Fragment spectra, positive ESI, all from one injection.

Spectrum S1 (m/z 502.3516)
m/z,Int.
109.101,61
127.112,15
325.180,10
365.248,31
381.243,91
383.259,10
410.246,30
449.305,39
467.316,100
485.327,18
Tentative composition C30H48NO5+. Estimated probability 0.82. RT = 12.5 min.
Assigned peaks: 109.101 C8H13+; 127.112 C8H15O+; 383.259 C25H35O3+; 449.305 C30H41O3+ loss of 2 H2O + NH3; 467.316 C30H43O4+ loss of H2O + NH3; 485.327 C30H45O5+ loss of NH3

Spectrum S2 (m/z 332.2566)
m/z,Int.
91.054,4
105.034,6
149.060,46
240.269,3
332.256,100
Composition C19H35NNaO2+; not identified further. This ion alone may not settle the call. RT = 12.5 min

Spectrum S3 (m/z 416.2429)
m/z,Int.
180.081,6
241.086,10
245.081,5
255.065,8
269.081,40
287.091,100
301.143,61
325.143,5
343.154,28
Tentative composition C24H34NO5+. Estimated probability 0.88. RT = 12.6 min.
Assigned peaks: 180.081 C13H10N+; 241.086 C15H13O3+; 245.081 C14H13O4+; 287.091 C16H15O5+; 301.143 C18H21O4+; 343.154 C20H23O5+ loss of C4H11N

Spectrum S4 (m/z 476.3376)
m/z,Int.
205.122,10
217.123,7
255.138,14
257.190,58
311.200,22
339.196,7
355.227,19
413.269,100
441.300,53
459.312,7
Tentative composition C28H46NO5+. Estimated probability 0.70. RT = 12.6 min.
Assigned peaks: 205.122 C13H17O2+; 217.123 C14H17O2+; 255.138 C17H19O2+; 257.190 C18H25O+; 413.269 C26H37O4+ loss of C2H9NO; 441.300 C28H41O4+ loss of H2O + NH3; 459.312 C28H43O5+ loss of NH3

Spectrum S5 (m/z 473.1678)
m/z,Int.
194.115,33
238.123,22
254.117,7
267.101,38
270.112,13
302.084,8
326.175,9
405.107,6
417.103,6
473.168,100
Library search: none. No formula scored well. Losses from the precursor: C5H8 to 405.107. RT = 12.7 min

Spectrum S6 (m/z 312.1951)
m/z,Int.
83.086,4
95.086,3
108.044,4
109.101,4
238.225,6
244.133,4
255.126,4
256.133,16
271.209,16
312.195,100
Ion C20H26NO2+, likely [M+H]+ of C20H25NO2; structure open. Estimated probability 0.77. RT = 12.7 min.
Assigned peaks: 83.086 C6H11+; 95.086 C7H11+; 108.044 C6H6NO+; 109.101 C8H13+; 244.133 C15H18NO2+ loss of C5H8; 255.126 C16H17NO2+•; 256.133 C16H18NO2+ loss of C4H8; 312.195 precursor

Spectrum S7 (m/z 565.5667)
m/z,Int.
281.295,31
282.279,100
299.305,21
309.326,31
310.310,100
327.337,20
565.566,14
Likely N-[2-(hexadecanoylamino)ethyl]octadecanamide, CCCCCCCCCCCCCCCCCC(=O)NCCNC(=O)CCCCCCCCCCCCCCC or a close isomer (C36H72N2O2, [M+H]+). Likely class: Fatty Acyls. Estimated probability 0.73. RT = 12.8 min.
Possible structures for C36H72N2O2 [M+H]+ (probability): N-[2-(hexadecanoylamino)ethyl]octadecanamide, CCCCCCCCCCCCCCCCCC(=O)NCCNC(=O)CCCCCCCCCCCCCCC: 0.73; other: 0.27
Assigned peaks: 281.295 C18H37N2+; 282.279 C18H36NO+; 299.305 C18H39N2O+; 309.326 C20H41N2+; 310.310 C20H40NO+; 327.337 C20H43N2O+; 565.566 precursor

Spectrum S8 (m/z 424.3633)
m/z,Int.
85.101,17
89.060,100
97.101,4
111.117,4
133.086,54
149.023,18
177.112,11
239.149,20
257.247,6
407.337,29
Likely Laureth-5, CCCCCCCCCCCCOCCOCCOCCOCCOCCO or a close isomer (C22H46O6, [M+NH4]+). Likely class: Organooxygen compounds. Estimated probability 0.82. RT = 12.8 min.
Possible structures for C22H46O6 [M+NH4]+ (probability): Laureth-5, CCCCCCCCCCCCOCCOCCOCCOCCOCCO: 0.82; other: 0.18
Assigned peaks: 85.101 C6H13+; 97.101 C7H13+; 111.117 C8H15+; 239.149 C10H23O6+; 407.337 C22H47O6+ loss of NH3

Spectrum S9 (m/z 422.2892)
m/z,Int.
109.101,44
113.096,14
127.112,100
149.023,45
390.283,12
Tentative composition C24H40NO5+. Estimated probability 0.86. RT = 12.9 min.
Assigned peaks: 109.101 C8H13+; 113.096 C7H13O+; 127.112 C8H15O+; 149.023 C8H5O3+

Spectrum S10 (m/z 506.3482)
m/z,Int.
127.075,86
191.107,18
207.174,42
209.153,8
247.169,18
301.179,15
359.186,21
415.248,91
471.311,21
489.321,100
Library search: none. No formula scored well. Losses from the precursor: NH3 to 489.321, H2O + NH3 to 471.311. RT = 12.9 min

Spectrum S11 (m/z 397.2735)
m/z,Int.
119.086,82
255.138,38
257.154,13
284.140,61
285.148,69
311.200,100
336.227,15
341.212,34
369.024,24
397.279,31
Tentative composition C26H37O3+. Estimated probability 0.63. RT = 12.9 min.
Assigned peaks: 119.086 C9H11+; 255.138 C17H19O2+; 257.154 C17H21O2+; 284.140 C18H20O3+•; 285.148 C18H21O3+; 311.200 C21H27O2+ loss of C5H10O; 341.212 C22H29O3+ loss of C4H8

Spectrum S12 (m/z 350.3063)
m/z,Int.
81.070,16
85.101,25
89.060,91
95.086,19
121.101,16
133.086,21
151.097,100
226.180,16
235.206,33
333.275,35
Tentative composition C22H40NO2+. Estimated probability 0.78. RT = 12.9 min.
Assigned peaks: 81.070 C6H9+; 85.101 C6H13+; 95.086 C7H11+; 121.101 C9H13+; 226.180 C13H24NO2+; 235.206 C16H27O+

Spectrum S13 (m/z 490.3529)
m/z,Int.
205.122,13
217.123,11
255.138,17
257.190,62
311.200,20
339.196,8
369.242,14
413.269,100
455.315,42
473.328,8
Tentative composition C29H48NO5+. Estimated probability 0.83. RT = 12.9 min.
Assigned peaks: 205.122 C13H17O2+; 217.123 C14H17O2+; 255.138 C17H19O2+; 257.190 C18H25O+; 413.269 C26H37O4+ loss of C3H11NO; 455.315 C29H43O4+ loss of H2O + NH3; 473.328 C29H45O5+ loss of NH3

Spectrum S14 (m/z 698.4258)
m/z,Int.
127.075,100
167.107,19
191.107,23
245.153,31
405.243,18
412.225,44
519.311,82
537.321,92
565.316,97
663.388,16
Ion C40H60NO9+, likely [M+NH4]+ of C40H56O9; structure open. Estimated probability 0.77. RT = 13.0 min.
Assigned peaks: 127.075 C7H11O2+; 167.107 C10H15O2+; 191.107 C12H15O2+; 245.153 C16H21O2+; 405.243 C27H33O3+; 412.225 C25H32O5+•; 519.311 C33H43O5+; 537.321 C33H45O6+; 565.316 C34H45O7+; 663.388 C40H55O8+ loss of H2O + NH3

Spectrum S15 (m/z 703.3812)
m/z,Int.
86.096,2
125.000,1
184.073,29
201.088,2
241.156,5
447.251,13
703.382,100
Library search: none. Ranked ion formulas (unconfirmed): C37H55N2O11+, score 0.30. Fragments with one fitting formula: 86.096 C5H12N+. RT = 13.0 min
